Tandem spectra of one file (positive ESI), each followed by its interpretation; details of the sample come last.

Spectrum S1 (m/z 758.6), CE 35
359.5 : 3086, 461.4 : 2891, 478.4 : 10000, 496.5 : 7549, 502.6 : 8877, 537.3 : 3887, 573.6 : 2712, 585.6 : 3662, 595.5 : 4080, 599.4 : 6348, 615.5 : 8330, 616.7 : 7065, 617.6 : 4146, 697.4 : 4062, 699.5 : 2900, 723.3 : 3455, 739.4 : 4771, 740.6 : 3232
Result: Tentative composition C42H81NO8P+. The call may need more than this one scan. Observed at 42.2 min.

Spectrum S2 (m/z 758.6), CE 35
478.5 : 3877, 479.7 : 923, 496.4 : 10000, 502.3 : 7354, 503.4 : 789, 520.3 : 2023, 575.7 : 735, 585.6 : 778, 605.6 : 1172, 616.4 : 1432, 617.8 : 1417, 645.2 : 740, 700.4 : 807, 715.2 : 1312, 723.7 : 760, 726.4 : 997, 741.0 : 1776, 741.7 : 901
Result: Tentative composition C42H81NO8P+. The call may need more than this one scan. Observed at 42.3 min.

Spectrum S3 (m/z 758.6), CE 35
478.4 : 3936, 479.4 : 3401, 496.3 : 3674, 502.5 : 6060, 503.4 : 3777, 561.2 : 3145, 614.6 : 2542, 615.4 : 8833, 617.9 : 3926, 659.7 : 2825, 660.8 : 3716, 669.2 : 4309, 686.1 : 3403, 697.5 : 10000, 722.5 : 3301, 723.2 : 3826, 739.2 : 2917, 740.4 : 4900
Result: Tentative composition C42H81NO8P+. The call may need more than this one scan. Observed at 42.3 min.

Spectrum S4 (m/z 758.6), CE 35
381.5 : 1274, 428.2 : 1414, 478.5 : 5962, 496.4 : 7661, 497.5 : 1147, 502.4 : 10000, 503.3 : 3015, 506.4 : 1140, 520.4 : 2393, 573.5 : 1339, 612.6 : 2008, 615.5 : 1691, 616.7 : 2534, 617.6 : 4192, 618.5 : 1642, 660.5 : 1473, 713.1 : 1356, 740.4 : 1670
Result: Tentative composition C42H81NO8P+. The call may need more than this one scan. Observed at 42.3 min.

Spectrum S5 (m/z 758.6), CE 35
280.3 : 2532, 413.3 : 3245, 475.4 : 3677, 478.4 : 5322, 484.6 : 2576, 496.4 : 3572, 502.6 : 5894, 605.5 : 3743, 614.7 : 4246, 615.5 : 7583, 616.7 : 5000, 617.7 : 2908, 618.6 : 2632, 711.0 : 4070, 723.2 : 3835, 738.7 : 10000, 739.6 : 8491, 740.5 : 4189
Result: Tentative composition C42H81NO8P+. The call may need more than this one scan. Observed at 42.3 min.

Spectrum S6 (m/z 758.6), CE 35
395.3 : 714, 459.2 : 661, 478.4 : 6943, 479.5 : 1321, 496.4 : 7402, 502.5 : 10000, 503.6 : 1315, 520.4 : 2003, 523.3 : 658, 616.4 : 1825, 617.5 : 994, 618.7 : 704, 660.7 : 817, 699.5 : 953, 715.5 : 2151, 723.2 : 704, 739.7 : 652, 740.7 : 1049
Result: Tentative composition C42H81NO8P+. The call may need more than this one scan. Observed at 42.3 min.

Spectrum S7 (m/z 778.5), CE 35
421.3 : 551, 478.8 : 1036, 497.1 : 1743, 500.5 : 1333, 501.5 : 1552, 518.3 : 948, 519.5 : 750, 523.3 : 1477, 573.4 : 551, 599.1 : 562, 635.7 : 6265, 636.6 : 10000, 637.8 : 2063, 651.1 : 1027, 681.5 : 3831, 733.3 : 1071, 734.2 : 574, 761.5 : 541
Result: Tentative composition C44H77NO8P+. The call may need more than this one scan. Observed at 42.3 min.

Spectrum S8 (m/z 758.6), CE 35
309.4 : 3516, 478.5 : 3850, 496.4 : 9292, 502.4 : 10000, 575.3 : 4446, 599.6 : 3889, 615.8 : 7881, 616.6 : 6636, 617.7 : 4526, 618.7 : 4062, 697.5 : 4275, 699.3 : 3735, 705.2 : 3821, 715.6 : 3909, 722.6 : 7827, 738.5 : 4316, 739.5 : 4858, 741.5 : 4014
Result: Tentative composition C42H81NO8P+. The call may need more than this one scan. Observed at 42.3 min.

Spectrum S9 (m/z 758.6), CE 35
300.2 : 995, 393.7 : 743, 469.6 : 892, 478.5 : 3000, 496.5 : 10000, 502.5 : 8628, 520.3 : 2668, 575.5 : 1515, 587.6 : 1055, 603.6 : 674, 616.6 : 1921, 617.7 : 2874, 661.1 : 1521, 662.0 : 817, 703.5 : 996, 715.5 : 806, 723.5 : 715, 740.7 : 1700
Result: Tentative composition C42H81NO8P+. The call may need more than this one scan. Observed at 42.3 min.

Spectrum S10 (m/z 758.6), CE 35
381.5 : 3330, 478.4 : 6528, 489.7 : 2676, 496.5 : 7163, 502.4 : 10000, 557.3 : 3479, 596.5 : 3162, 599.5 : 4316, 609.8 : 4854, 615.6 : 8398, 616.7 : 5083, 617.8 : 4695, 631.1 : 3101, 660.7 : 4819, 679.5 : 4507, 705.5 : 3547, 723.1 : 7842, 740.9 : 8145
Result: Tentative composition C42H81NO8P+. The call may need more than this one scan. Observed at 42.4 min.

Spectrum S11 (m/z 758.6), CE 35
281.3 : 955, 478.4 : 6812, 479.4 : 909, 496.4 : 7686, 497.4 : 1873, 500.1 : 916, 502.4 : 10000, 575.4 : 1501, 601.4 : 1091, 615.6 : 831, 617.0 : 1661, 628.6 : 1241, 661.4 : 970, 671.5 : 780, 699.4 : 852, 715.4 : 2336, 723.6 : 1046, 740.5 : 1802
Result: Tentative composition C42H81NO8P+. The call may need more than this one scan. Observed at 42.4 min.

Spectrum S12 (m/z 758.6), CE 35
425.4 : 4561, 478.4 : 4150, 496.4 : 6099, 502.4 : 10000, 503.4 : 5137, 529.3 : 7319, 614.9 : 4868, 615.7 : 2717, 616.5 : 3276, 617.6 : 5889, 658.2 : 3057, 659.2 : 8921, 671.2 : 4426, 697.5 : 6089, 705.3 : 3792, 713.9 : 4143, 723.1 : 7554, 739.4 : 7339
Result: Tentative composition C42H81NO8P+. The call may need more than this one scan. Observed at 42.4 min.

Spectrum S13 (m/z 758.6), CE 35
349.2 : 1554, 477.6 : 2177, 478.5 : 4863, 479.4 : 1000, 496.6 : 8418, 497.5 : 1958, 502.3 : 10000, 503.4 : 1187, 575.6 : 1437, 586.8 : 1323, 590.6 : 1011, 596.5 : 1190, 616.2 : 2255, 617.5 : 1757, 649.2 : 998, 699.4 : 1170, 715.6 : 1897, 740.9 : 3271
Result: Tentative composition C42H81NO8P+. The call may need more than this one scan. Observed at 42.4 min.

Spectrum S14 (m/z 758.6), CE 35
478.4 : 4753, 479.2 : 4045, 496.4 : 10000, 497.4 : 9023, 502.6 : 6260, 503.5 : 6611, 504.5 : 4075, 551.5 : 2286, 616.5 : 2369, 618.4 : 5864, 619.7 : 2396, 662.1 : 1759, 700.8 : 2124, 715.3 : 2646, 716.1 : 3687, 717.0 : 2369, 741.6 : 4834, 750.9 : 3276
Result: Tentative composition C42H81NO8P+. The call may need more than this one scan. Observed at 42.4 min.

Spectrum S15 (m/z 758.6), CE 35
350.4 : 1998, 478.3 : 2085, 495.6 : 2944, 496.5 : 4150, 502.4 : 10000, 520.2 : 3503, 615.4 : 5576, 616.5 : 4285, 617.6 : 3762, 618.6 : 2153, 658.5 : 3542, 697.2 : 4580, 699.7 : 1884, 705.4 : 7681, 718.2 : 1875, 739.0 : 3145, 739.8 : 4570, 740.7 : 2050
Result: Tentative composition C42H81NO8P+. The call may need more than this one scan. Observed at 42.4 min.

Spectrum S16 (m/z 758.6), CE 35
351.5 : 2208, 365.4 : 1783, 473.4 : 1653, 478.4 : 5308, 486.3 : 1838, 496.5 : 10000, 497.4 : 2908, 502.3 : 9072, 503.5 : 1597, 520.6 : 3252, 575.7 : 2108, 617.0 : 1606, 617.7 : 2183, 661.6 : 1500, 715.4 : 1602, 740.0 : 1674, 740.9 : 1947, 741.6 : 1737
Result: Tentative composition C42H81NO8P+. The call may need more than this one scan. Observed at 42.4 min.

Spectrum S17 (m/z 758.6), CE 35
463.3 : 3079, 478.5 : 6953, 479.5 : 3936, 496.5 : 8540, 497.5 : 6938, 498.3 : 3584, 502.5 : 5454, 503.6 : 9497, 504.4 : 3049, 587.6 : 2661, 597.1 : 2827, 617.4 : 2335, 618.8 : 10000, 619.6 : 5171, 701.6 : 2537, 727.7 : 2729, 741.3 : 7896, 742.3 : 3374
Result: Tentative composition C42H81NO8P+. The call may need more than this one scan. Observed at 42.5 min.

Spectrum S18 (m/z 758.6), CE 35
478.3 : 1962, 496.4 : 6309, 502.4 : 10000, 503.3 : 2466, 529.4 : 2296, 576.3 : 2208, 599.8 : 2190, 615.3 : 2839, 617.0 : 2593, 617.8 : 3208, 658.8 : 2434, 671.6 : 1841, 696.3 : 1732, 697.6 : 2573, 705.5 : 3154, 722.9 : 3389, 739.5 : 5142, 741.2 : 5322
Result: Tentative composition C42H81NO8P+. The call may need more than this one scan. Observed at 42.5 min.

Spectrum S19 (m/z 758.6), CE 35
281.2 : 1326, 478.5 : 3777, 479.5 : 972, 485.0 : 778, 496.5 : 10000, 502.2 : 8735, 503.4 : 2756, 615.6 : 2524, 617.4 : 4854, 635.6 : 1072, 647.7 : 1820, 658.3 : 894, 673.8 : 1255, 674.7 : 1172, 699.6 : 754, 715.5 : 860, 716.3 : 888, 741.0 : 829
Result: Tentative composition C42H81NO8P+. The call may need more than this one scan. Observed at 42.5 min.

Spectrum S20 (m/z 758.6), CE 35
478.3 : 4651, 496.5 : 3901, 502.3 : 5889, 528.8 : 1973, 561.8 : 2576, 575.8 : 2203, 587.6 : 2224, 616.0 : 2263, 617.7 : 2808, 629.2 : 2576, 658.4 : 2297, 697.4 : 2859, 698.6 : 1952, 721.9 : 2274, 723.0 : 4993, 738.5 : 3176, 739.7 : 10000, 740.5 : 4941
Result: Tentative composition C42H81NO8P+. The call may need more than this one scan. Observed at 42.5 min.

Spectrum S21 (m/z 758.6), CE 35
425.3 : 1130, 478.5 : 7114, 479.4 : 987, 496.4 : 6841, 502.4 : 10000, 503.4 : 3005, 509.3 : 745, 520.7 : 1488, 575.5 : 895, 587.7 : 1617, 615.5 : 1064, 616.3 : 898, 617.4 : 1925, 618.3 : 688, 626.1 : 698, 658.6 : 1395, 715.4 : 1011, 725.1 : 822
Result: Tentative composition C42H81NO8P+. The call may need more than this one scan. Observed at 42.5 min.

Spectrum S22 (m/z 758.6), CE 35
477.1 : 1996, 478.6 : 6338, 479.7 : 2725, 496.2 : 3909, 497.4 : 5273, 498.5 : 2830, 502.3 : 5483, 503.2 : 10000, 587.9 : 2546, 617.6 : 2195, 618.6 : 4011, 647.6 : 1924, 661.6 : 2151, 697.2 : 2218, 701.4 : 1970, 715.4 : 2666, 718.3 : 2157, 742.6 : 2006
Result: Tentative composition C42H81NO8P+. The call may need more than this one scan. Observed at 42.5 min.

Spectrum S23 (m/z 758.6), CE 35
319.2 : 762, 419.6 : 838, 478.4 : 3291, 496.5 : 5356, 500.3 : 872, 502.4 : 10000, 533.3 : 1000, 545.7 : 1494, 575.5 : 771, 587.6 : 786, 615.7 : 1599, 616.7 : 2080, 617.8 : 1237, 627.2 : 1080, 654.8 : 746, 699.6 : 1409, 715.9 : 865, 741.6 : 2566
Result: Tentative composition C42H81NO8P+. The call may need more than this one scan. Observed at 42.6 min.

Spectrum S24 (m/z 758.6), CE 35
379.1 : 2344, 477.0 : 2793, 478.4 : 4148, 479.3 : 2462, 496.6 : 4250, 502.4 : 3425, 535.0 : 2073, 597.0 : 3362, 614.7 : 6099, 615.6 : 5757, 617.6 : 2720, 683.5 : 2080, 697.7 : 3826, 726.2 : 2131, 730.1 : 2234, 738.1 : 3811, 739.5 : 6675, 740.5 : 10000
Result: Tentative composition C42H81NO8P+. The call may need more than this one scan. Observed at 42.6 min.

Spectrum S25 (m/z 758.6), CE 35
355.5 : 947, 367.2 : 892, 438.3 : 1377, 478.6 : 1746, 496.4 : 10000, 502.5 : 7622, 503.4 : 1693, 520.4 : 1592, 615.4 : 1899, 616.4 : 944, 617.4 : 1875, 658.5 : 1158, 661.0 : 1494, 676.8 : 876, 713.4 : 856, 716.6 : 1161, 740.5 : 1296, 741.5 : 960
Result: Tentative composition C42H81NO8P+. The call may need more than this one scan. Observed at 42.6 min.

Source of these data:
Listed for the study as a whole: Medicago truncatula, blank sample
MS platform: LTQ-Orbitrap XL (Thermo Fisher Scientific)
Sample: cultivar: Jemalong A17; organism: Medicago truncatula; treatment: 34S-labeled; tissue: shoot
Dataset: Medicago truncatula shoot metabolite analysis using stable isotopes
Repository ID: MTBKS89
